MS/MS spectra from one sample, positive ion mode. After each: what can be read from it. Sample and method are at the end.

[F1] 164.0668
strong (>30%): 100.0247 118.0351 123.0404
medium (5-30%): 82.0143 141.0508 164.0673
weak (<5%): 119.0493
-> Likely magnesium adduct ion: MgC6H10N3O+. It comes off at 9.4 min.

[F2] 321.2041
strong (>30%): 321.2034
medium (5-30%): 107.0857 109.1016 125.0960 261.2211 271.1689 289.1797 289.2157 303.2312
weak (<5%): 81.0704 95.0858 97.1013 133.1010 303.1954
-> Best ion formula, uncertain: C17H30NaO4+. Another ion of the same compound would help confirm this. It comes off at 9.8 min.
Annotated peaks: m/z 81.0704 C6H9+; m/z 95.0858 C7H11+; m/z 97.1013 C7H13+; m/z 107.0857 C8H11+; m/z 109.1016 C8H13+; m/z 125.0960 C8H13O+; m/z 133.1010 C10H13+; m/z 321.2034 C17H30NaO4+ precursor

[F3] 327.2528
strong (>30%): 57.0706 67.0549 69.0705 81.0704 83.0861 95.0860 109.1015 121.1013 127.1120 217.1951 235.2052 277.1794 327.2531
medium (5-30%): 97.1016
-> A weak lead: MG 16:2, C19H34O4, [M+H]+. It comes off at 9.7 min.
Annotated peaks: m/z 57.0706 C4H9+; m/z 67.0549 C5H7+; m/z 69.0705 C5H9+; m/z 81.0704 C6H9+; m/z 83.0861 C6H11+; m/z 95.0860 C7H11+; m/z 97.1016 C7H13+; m/z 109.1015 C8H13+; m/z 121.1013 C9H13+; m/z 127.1120 C8H15O+; m/z 217.1951 C16H25+; m/z 235.2052 C16H27O+; m/z 327.2531 C19H35O4+ precursor

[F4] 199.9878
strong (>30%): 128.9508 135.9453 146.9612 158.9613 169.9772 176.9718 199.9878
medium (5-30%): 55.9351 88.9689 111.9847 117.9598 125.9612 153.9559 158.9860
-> Likely inorganic or metal-containing ion. It comes off at 9.6 min.

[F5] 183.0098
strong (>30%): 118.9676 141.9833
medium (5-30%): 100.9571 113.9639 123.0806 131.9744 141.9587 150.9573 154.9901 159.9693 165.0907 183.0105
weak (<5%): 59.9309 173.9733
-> Likely inorganic or metal-containing ion. It comes off at 9.3 min.

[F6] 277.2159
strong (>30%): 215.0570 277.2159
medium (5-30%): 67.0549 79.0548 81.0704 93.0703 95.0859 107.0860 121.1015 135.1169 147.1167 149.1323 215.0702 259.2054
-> Composition C18H29O2+; not identified further. It comes off at 9.5 min.
Annotated peaks: m/z 67.0549 C5H7+; m/z 79.0548 C6H7+; m/z 81.0704 C6H9+; m/z 93.0703 C7H9+; m/z 95.0859 C7H11+; m/z 107.0860 C8H11+; m/z 121.1015 C9H13+; m/z 135.1169 C10H15+; m/z 147.1167 C11H15+; m/z 149.1323 C11H17+; m/z 259.2054 C18H27O+; m/z 277.2159 C18H29O2+ precursor

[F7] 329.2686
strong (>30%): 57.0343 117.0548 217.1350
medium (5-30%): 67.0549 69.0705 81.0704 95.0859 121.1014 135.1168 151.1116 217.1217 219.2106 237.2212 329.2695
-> Likely formula C19H36O4 ([M+H]+, ion C19H37O4+). It comes off at 9.7 min.
Annotated peaks: m/z 57.0343 C3H5O+; m/z 67.0549 C5H7+; m/z 69.0705 C5H9+; m/z 81.0704 C6H9+; m/z 95.0859 C7H11+; m/z 117.0548 C5H9O3+; m/z 121.1014 C9H13+; m/z 135.1168 C10H15+; m/z 151.1116 C10H15O+; m/z 219.2106 C16H27+; m/z 237.2212 C16H29O+; m/z 329.2695 C19H37O4+ precursor

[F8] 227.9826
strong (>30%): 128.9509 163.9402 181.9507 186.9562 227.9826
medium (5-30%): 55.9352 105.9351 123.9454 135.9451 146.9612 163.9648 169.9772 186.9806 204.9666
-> Likely inorganic or metal-containing ion. It comes off at 9.5 min.

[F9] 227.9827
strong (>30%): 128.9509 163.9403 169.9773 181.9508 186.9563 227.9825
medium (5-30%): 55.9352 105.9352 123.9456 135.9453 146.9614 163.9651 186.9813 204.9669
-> Likely inorganic or metal-containing ion. It comes off at 9.6 min.

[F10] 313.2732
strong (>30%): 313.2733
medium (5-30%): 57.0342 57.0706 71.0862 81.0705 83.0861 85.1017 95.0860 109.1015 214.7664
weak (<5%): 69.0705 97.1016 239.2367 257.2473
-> Probably MG 16:0, C19H38O4, as [M+H-H2O]+. It comes off at 9.9 min.
Annotated peaks: m/z 57.0342 C3H5O+; m/z 57.0706 C4H9+; m/z 69.0705 C5H9+; m/z 71.0862 C5H11+; m/z 81.0705 C6H9+; m/z 83.0861 C6H11+; m/z 85.1017 C6H13+; m/z 95.0860 C7H11+; m/z 97.1016 C7H13+; m/z 109.1015 C8H13+; m/z 239.2367 C16H31O+; m/z 257.2473 C16H33O2+; m/z 313.2733 C19H37O3+ precursor

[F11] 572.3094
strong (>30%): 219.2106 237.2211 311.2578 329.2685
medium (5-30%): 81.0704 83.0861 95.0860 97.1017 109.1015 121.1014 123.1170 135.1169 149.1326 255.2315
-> Probably SQMG 16:1, C25H46O11S, as [M+NH4]+. It comes off at 9.9 min.
Annotated peaks: m/z 81.0704 C6H9+; m/z 83.0861 C6H11+; m/z 95.0860 C7H11+; m/z 97.1017 C7H13+; m/z 109.1015 C8H13+; m/z 121.1014 C9H13+; m/z 123.1170 C9H15+; m/z 135.1169 C10H15+; m/z 149.1326 C11H17+; m/z 219.2106 C16H27+; m/z 237.2211 C16H29O+; m/z 255.2315 C16H31O2+; m/z 311.2578 C19H35O3+; m/z 329.2685 C19H37O4+

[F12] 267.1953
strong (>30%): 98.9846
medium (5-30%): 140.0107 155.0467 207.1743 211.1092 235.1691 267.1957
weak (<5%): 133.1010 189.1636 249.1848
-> Composition C16H27O3+; not identified further. This scan alone may not settle the call. Much of the strong signal is not assigned to this ion. It comes off at 9.8 min.

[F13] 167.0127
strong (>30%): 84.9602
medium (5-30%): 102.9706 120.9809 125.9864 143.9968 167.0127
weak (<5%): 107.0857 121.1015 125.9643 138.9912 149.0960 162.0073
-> Likely inorganic or metal-containing ion. It comes off at 9.4 min.

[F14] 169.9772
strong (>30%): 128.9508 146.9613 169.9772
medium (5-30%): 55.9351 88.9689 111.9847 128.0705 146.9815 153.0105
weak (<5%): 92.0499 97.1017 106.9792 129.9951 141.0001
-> Likely inorganic or metal-containing ion. It comes off at 9.5 min.

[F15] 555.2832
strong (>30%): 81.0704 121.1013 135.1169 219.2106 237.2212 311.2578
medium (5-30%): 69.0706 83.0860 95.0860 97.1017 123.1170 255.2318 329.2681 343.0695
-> Likely formula C25H46O11S ([M+H]+, ion C25H47O11S+). Class: Glycerolipids. It comes off at 9.8 min.
Annotated peaks: m/z 69.0706 C5H9+; m/z 81.0704 C6H9+; m/z 83.0860 C6H11+; m/z 95.0860 C7H11+; m/z 97.1017 C7H13+; m/z 121.1013 C9H13+; m/z 123.1170 C9H15+; m/z 135.1169 C10H15+; m/z 219.2106 C16H27+; m/z 237.2212 C16H29O+; m/z 255.2318 C16H31O2+; m/z 311.2578 C19H35O3+; m/z 343.0695 C11H19O10S+

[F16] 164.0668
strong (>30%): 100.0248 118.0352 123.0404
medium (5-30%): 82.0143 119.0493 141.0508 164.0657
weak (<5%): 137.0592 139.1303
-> Likely magnesium adduct ion: MgC6H10N3O+. It comes off at 9.7 min.

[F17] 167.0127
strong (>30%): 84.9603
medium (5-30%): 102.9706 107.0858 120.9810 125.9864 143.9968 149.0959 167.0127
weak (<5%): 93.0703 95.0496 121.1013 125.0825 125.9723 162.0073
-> Likely inorganic or metal-containing ion. It comes off at 9.6 min.

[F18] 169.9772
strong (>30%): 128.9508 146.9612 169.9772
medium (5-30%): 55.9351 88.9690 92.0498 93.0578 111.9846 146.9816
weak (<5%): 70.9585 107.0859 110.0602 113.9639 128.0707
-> Likely inorganic or metal-containing ion. It comes off at 9.4 min.

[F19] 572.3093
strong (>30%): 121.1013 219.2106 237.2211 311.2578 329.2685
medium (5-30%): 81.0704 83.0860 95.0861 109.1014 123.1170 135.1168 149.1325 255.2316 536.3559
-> Probably SQMG 16:1, C25H46O11S, as [M+NH4]+. It comes off at 10.0 min.
Annotated peaks: m/z 81.0704 C6H9+; m/z 83.0860 C6H11+; m/z 95.0861 C7H11+; m/z 109.1014 C8H13+; m/z 121.1013 C9H13+; m/z 123.1170 C9H15+; m/z 135.1168 C10H15+; m/z 149.1325 C11H17+; m/z 219.2106 C16H27+; m/z 237.2211 C16H29O+; m/z 255.2316 C16H31O2+; m/z 311.2578 C19H35O3+; m/z 329.2685 C19H37O4+

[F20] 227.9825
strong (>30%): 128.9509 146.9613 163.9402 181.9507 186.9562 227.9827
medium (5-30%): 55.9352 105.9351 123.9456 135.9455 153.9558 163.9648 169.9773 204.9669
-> Likely inorganic or metal-containing ion. It comes off at 9.4 min.

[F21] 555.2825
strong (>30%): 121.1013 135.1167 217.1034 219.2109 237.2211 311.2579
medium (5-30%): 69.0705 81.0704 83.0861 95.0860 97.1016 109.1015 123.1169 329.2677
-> Likely formula C25H46O11S ([M+H]+, ion C25H47O11S+). Class: Glycerolipids. It comes off at 10.0 min.
Annotated peaks: m/z 69.0705 C5H9+; m/z 81.0704 C6H9+; m/z 83.0861 C6H11+; m/z 95.0860 C7H11+; m/z 97.1016 C7H13+; m/z 109.1015 C8H13+; m/z 121.1013 C9H13+; m/z 123.1169 C9H15+; m/z 135.1167 C10H15+; m/z 219.2109 C16H27+; m/z 237.2211 C16H29O+; m/z 311.2579 C19H35O3+

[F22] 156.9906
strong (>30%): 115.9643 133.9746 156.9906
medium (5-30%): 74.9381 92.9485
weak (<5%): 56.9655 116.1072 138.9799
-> Likely inorganic or metal-containing ion. It comes off at 9.4 min.

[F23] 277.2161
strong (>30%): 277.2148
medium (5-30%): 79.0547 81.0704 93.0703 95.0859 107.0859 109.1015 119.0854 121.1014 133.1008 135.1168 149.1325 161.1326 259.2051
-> Neutral losses: H2O to 259.2051. Tentative formulas, best first: C18H29O2+ (79% of fragment height). Under C18H29O2+: assigned ions: 259.2051 C18H27O+, 161.1326 C12H17+, 149.1325 C11H17+, 135.1168 C10H15+, 133.1008 C10H13+, 121.1014 C9H13+, 119.0854 C9H11+, 109.1015 C8H13+, 107.0859 C8H11+, 95.0859 C7H11+, 93.0703 C7H9+, 81.0704 C6H9+, 79.0547 C6H7+. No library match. It comes off at 9.7 min.

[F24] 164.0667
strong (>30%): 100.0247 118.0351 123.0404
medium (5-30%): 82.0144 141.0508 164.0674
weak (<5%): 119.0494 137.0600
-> Likely magnesium adduct ion: MgC6H10N3O+. It comes off at 9.5 min.

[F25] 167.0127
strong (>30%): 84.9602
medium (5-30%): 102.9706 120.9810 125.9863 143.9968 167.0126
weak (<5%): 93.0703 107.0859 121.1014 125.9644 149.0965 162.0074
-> Likely inorganic or metal-containing ion. It comes off at 9.5 min.

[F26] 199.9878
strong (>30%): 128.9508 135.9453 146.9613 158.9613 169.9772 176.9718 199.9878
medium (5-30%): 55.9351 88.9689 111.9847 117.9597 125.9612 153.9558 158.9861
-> Likely inorganic or metal-containing ion. It comes off at 9.4 min.

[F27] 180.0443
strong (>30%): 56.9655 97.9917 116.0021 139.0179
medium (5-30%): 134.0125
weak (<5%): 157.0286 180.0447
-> Likely calcium adduct ion: CaC6H10N3O+. It comes off at 9.3 min.

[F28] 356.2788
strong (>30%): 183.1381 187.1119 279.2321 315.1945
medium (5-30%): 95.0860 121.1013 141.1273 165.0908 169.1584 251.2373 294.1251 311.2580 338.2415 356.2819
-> Composition C20H38NO4+; not identified further. This scan alone may not settle the call. It comes off at 10.0 min.
Annotated peaks: m/z 95.0860 C7H11+; m/z 121.1013 C9H13+; m/z 141.1273 C9H17O+; m/z 165.0908 C10H13O2+; m/z 169.1584 C11H21O+; m/z 183.1381 C11H19O2+; m/z 187.1119 C13H15O+; m/z 251.2373 C17H31O+; m/z 279.2321 C18H31O2+; m/z 311.2580 C19H35O3+; m/z 356.2819 C20H38NO4+ precursor

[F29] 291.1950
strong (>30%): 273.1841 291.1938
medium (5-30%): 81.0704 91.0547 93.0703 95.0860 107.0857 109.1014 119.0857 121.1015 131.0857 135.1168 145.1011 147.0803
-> Neutral losses: H2O to 273.1841. Low-mass fragments fit 147.0803 C10H11O+, 145.1011 C11H13+, 135.1168 C10H15+, 131.0857 C10H11+, 121.1015 C9H13+, 119.0857 C9H11+, 109.1014 C8H13+, 107.0857 C8H11+, 95.0860 C7H11+, 93.0703 C7H9+, 91.0547 C7H7+, 81.0704 C6H9+. Often a marker: 91.0547 (benzyl or tropylium); isomers are possible. Formula: undetermined. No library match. It comes off at 9.8 min.

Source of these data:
Source given for the study: environmental samples
This injection: extract: PPL solid-phase extraction; method: laboratory 8; material: algae extract
Study: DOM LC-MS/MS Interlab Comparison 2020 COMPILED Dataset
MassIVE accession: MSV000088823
